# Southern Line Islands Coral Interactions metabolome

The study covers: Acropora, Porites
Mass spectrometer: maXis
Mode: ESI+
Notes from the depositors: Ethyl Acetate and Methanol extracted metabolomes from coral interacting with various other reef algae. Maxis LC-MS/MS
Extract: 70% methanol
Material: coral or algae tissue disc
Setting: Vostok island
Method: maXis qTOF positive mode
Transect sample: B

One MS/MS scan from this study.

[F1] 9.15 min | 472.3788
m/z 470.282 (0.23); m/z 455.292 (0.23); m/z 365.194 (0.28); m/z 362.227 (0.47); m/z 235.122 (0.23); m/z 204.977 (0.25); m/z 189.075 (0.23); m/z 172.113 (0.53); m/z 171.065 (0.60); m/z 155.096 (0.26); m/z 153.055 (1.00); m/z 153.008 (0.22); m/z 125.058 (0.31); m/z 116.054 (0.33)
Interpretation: Ion formula probably C30H50NO3+. Some main peaks are unassigned, so the spectrum may be mixed.
